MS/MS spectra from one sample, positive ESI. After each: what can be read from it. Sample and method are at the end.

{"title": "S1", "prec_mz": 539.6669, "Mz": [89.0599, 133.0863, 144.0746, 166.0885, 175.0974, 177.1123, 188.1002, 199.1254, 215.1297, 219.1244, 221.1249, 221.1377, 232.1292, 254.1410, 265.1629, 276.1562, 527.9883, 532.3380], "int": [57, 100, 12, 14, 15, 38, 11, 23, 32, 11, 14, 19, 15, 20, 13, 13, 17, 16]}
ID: Low-mass fragments fit 89.0599 C4H9O2+. Commonly read as 89.0599 (polyethylene glycol unit), though other structures fit. tR 228 s.

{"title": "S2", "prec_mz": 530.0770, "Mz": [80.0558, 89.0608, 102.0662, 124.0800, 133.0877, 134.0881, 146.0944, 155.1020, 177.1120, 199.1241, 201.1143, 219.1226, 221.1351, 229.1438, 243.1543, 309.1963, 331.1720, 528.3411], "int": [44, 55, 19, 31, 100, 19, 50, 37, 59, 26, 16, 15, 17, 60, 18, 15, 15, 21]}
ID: Not annotated. tR 241 s.

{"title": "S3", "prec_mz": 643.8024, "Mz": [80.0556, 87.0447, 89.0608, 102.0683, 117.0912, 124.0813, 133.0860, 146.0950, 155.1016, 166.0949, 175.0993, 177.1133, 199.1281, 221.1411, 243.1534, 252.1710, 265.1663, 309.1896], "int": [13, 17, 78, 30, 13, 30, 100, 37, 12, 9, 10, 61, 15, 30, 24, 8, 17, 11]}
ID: Low-mass fragments fit 117.0912 C6H13O2+, 87.0447 C4H7O2+. tR 258 s.

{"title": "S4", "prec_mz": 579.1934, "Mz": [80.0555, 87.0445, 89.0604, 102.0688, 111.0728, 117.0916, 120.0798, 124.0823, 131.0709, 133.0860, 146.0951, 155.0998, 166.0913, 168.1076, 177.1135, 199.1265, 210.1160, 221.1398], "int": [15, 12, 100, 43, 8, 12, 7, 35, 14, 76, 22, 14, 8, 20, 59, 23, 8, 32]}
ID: Low-mass fragments fit 131.0709 C6H11O3+, 120.0798 C8H10N+, 117.0916 C6H13O2+, 89.0604 C4H9O2+, 87.0445 C4H7O2+. Commonly read as 89.0604 (polyethylene glycol unit), though other structures fit. tR 262 s.

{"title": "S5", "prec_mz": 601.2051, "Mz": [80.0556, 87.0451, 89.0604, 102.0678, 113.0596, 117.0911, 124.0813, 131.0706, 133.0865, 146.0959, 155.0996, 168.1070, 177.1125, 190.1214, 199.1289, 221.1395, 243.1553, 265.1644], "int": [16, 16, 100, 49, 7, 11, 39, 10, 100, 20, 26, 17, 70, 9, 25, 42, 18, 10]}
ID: Low-mass fragments fit 146.0959 C10H12N+, 131.0706 C6H11O3+, 117.0911 C6H13O2+, 89.0604 C4H9O2+. Commonly read as 89.0604 (polyethylene glycol unit), though other structures fit. tR 263 s.

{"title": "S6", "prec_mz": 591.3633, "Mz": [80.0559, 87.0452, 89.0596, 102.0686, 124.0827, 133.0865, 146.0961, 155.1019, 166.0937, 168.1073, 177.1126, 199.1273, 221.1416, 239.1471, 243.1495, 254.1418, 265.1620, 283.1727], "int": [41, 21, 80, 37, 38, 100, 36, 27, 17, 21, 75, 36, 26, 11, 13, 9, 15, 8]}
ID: Low-mass fragments fit 146.0961 C10H12N+, 89.0596 C4H9O2+. Commonly read as 89.0596 (polyethylene glycol unit), though other structures fit. tR 263 s.

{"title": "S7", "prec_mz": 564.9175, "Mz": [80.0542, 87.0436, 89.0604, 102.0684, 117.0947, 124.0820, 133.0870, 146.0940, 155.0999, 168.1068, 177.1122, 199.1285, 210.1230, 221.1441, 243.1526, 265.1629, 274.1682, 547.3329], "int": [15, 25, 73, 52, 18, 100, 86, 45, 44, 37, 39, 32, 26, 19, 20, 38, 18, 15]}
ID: Low-mass fragments fit 89.0604 C4H9O2+, 87.0436 C4H7O2+. Commonly read as 89.0604 (polyethylene glycol unit), though other structures fit. tR 265 s.

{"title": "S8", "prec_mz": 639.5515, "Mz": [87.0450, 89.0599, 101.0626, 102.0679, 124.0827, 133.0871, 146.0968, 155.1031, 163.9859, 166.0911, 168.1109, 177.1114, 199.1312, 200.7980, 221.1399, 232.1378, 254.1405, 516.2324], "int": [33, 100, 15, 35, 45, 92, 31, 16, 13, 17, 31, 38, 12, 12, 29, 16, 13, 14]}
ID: Low-mass fragments fit 146.0968 C10H12N+, 89.0599 C4H9O2+. Commonly read as 89.0599 (polyethylene glycol unit), though other structures fit. tR 265 s.

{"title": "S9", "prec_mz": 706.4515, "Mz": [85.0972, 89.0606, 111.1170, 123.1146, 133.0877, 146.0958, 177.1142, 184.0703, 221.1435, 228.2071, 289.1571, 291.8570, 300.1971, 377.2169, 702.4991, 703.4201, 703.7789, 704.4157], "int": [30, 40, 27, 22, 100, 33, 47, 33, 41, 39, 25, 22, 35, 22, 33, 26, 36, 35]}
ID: Low-mass fragments fit 146.0958 C10H12N+, 111.1170 C8H15+, 89.0606 C4H9O2+. Commonly read as 89.0606 (polyethylene glycol unit), though other structures fit. tR 404 s.

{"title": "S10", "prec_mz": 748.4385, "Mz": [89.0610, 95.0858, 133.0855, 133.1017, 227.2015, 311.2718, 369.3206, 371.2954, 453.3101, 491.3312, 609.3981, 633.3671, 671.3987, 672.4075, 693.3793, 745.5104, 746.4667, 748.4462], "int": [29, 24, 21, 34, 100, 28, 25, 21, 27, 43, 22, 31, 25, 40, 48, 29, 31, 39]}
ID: Low-mass fragments fit 95.0858 C7H11+. tR 404 s.

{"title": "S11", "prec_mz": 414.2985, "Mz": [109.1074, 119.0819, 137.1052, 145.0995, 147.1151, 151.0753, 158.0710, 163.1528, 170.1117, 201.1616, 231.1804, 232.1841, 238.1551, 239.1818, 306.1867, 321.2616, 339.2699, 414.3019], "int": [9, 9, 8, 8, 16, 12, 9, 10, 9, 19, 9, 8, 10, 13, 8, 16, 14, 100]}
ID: Ion formula probably C26H40NO3+. A better scan would help confirm this. tR 536 s.

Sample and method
Source: Homo sapiens
MS platform: maXis
Study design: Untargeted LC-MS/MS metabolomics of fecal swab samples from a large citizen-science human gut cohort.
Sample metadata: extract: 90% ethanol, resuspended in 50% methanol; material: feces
Project: AmericanGut3K dataset
